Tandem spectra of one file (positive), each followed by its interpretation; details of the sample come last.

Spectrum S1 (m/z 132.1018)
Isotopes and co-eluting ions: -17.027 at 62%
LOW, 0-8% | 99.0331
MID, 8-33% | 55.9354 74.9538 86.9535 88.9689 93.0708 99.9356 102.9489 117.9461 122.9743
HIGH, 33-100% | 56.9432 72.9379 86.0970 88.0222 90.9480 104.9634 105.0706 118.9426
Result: The ion is C6H14NO2+. Much of the strong signal is not assigned to this ion. It comes off at 7.2 min. Energy setting: 30.

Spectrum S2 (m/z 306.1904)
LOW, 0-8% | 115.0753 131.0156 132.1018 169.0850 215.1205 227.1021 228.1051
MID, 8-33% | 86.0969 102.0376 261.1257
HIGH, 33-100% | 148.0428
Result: Tentative composition C14H28NO6+. A better scan would help confirm this. Much of the strong signal is not assigned to this ion. It comes off at 7.2 min. Energy setting: 30.

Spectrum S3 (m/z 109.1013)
MID, 8-33% | 79.0543 [C6H7+ (C2H6 lost)] 80.0503 81.0707 [C6H9+ (C2H4 lost)]
HIGH, 33-100% | 67.0553 [C5H7+ (C3H6 lost)] 109.1016 [precursor]
Result: The ion is C8H13+. A better scan would help confirm this. (p = 0.98). It comes off at 7.2 min. Energy setting: 30.

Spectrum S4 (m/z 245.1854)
LOW, 0-8% | 87.1004 132.1016 [C6H14NO2+]
HIGH, 33-100% | 86.0970 [C5H12N+]
Result: Tentatively H-Leu-Ile-OH, CCC(C)C(NC(=O)C(N)CC(C)C)C(=O)O or a related isomer (C12H24N2O3, [M+H]+). Likely class: Carboxylic acids and derivatives. (p = 0.52). It comes off at 7.2 min. Energy setting: 30.
Possible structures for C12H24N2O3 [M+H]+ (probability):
  Isoleucylisoleucine, CCC(C)C(N)C(=O)NC(C(=O)O)C(C)CC (0.06)
  Leucylleucine, CC(C)CC(N)C(=O)NC(CC(C)C)C(=O)O (0.05)
  H-Leu-Ile-OH, CCC(C)C(NC(=O)C(N)CC(C)C)C(=O)O (0.05)
  H-Ile-Leu-OH, CCC(C)C(N)C(=O)NC(CC(C)C)C(=O)O (0.04)
  other (0.80)

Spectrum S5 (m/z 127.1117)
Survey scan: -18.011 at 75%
MID, 8-33% | 58.0659 67.0552 [C5H7+ (C3H8O lost)] 85.0512
HIGH, 33-100% | 71.0499 [C4H7O+ (C4H8 lost)] 81.0707 [C6H9+ (C2H6O lost)] 82.0656 83.0862 [C6H11+ (C2H4O lost)] 100.0770 109.1014 [C8H13+ (H2O lost)] 113.0192
Result: Likely formula C8H14O ([M+H]+, ion C8H15O+). (p = 0.78). It comes off at 7.2 min. Energy setting: 30.
Possible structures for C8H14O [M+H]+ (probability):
  5-Octenal, CCC=CCCCC=O (0.17)
  2-cyclohexylacetaldehyde, O=CCC1CCCCC1 (0.08)
  1-Cyclohexylethanone, CC(=O)C1CCCCC1 (0.05)
  other (0.70)

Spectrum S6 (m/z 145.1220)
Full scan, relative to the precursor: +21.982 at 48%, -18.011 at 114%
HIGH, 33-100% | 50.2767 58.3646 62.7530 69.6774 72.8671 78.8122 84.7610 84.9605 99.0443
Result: The ion is C8H17O2+. A better scan would help confirm this. Much of the strong signal is not assigned to this ion. It comes off at 7.2 min. Energy setting: 30.

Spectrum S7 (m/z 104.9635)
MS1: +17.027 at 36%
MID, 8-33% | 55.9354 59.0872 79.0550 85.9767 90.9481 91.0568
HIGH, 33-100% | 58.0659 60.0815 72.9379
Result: Likely iron adduct ion: FeCH5O2+. A better scan would help confirm this. (p = 0.95). It comes off at 7.2 min. Energy setting: 30.

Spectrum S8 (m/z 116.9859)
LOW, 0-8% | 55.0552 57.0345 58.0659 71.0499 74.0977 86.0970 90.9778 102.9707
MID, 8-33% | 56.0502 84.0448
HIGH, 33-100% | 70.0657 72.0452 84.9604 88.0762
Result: Neutral losses: CH4O to 84.9604. It comes off at 7.2 min. Energy setting: 30.

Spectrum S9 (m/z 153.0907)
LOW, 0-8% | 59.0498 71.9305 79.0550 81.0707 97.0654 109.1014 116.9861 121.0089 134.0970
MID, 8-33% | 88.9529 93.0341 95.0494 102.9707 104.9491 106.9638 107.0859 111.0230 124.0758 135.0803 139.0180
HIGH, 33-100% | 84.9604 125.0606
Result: Likely formula C9H12O2 ([M+H]+, ion C9H13O2+). Much of the strong signal is not assigned to this ion. It comes off at 7.3 min. Energy setting: 30.

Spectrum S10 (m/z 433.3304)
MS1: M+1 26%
LOW, 0-8% | 70.0662 86.1054 148.8354 232.8943 253.2596
HIGH, 33-100% | 57.0709 [C4H9+] 71.0863 [C5H11+] 85.1018 [C6H13+] 149.0231 [C8H5O3+]
Result: Likely formula C27H44O4 ([M+H]+, ion C27H45O4+). Likely class: Benzene and substituted derivatives. (p = 0.92). It comes off at 7.3 min. Energy setting: 30.
Possible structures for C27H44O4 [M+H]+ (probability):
  CC(C)CCCCCCCOC(=O)c1ccccc1C(=O)OCCCCCCC(C)C (0.14)
  2-O-decyl 1-O-nonyl benzene-1,2-dicarboxylate, CCCCCCCCCCOC(=O)c1ccccc1C(=O)OCCCCCCCCC (0.09)
  other (0.77)

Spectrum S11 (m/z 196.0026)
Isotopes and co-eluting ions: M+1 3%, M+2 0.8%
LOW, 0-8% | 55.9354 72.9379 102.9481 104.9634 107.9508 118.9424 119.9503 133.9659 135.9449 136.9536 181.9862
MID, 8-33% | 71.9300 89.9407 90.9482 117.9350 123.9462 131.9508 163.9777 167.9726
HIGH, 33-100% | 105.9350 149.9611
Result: Reads as inorganic or metal-containing ion. (p = 0.80). It comes off at 7.3 min. Energy setting: 30.

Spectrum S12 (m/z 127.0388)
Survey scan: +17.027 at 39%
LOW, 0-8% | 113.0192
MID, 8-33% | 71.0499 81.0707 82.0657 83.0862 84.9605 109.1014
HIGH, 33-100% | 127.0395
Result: Tentative composition C6H7O3+. A better scan would help confirm this. It comes off at 7.3 min. Energy setting: 30.

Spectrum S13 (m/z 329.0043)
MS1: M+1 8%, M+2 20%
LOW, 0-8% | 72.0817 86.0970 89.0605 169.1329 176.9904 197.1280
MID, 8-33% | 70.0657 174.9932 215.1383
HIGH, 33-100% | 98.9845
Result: Fragments with one fitting formula: 70.0657 C4H8N+. Tentative formulas, best first: C6H11N4O8P2+, score 0.11. It comes off at 7.3 min. Energy setting: 30.

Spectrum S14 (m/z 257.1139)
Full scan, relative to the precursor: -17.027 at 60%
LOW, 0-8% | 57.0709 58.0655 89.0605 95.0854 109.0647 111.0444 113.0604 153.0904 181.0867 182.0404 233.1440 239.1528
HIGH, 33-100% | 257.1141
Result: Fragments with one fitting formula: 113.0604 C6H9O2+, 111.0444 C6H7O2+, 95.0854 C7H11+, 89.0605 C4H9O2+, 58.0655 C3H8N+. Commonly read as 89.0605 (polyethylene glycol unit), though other structures fit. It comes off at 7.3 min. Energy setting: 30.

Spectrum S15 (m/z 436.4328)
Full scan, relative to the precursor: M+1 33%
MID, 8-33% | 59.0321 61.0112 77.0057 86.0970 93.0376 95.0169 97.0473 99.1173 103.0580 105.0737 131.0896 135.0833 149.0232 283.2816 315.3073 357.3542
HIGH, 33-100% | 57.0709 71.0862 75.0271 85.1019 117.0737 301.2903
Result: Fragments with one fitting formula: 99.1173 C7H15+, 86.0970 C5H12N+, 85.1019 C6H13+, 71.0862 C5H11+. It comes off at 7.3 min. Energy setting: 30.

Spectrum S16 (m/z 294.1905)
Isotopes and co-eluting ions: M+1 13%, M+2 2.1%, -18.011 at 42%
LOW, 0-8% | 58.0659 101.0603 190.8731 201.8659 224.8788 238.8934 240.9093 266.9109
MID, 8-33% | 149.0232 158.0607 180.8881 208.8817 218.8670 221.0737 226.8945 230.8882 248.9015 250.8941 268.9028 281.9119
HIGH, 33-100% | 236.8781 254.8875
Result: Reads as inorganic or metal-containing ion. (p = 0.80). It comes off at 7.3 min. Energy setting: 30.

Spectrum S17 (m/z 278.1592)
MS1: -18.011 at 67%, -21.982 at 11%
MID, 8-33% | 57.0345 [C3H5O+] 76.0086 117.0557 [C5H9O3+] 121.0291 [C7H5O2+] 123.0804 [C8H11O+] 125.0595 [C7H9O2+] 150.9518 169.0871 [C9H13O3+] 183.1027 [C10H15O3+ (C2H9NO3 lost)] 197.1175 [C11H17O3+ (CH7NO3 lost)] 222.8047 223.0762 232.9247 235.1694 261.0215 261.1856
HIGH, 33-100% | 97.0654 [C6H9O+] 115.0764 [C6H11O2+] 149.0234 [C8H5O3+] 184.9900
Result: Tentative composition C12H24NO6+. (p = 0.80). It comes off at 7.3 min. Energy setting: 30.

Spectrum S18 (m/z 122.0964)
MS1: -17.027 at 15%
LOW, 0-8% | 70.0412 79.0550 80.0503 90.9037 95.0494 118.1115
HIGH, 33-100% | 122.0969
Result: Tentative composition C8H12N+. It comes off at 7.3 min. Energy setting: 30.

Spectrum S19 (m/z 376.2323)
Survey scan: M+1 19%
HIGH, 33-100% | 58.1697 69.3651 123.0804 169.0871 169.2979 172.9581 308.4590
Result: Tentative composition C18H34NO7+. Much of the strong signal is not assigned to this ion. It comes off at 7.3 min. Energy setting: 30.

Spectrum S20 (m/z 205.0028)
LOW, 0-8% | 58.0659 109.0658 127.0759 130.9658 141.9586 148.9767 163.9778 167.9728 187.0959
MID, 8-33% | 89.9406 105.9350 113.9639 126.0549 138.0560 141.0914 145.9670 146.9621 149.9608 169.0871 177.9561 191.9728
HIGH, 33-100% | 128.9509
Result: Reads as inorganic or metal-containing ion. (p = 0.80). It comes off at 7.3 min. Energy setting: 30.

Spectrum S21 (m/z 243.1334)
LOW, 0-8% | 95.0863 111.0444 113.0602 [C6H9O2+] 115.0753 [C6H11O2+] 121.1011 [C9H13+] 123.0804 [C8H11O+] 129.0663 [C5H9N2O2+] 137.0964 141.0660 [C6H9N2O2+] 165.0908 [C10H13O2+ (CH6N2O2 lost)] 167.1069 [C10H15O2+ (CH4N2O2 lost)] 170.1177 179.1062 189.0899 198.1346 207.1015
MID, 8-33% | 58.0660 [C3H8N+] 97.0654 [C6H9O+]
HIGH, 33-100% | 84.0453 [C4H6NO+] 86.0970 [C5H12N+] 132.1017 [C6H14NO2+] 197.1278
Result: Likely formula C11H18N2O4 ([M+H]+, ion C11H19N2O4+). Likely class: Carboxylic acids and derivatives. (p = 0.89). It comes off at 7.3 min. Energy setting: 30.
Possible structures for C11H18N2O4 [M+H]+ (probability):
  Pyroglutamylleucine, CC(C)CC(NC(=O)C1CCC(=O)N1)C(=O)O (0.13)
  CC(C)CC1NC(=O)C(CCC(=O)O)NC1=O (0.03)
  other (0.84)

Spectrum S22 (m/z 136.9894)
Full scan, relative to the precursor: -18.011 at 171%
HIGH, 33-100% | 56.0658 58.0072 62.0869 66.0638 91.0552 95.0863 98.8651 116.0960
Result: Likely iron adduct ion: FeC2H9O3+. A better scan would help confirm this. (p = 0.93). It comes off at 7.3 min. Energy setting: 30.

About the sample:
Organism: Homo sapiens
MS platform: Agilent 6545 QTOF
Extract: 80% methanol
Genotype: KDM2B knockdown (shKDM2B)
Material: breast cancer cells
Strain: MDA-MB-231
Sample: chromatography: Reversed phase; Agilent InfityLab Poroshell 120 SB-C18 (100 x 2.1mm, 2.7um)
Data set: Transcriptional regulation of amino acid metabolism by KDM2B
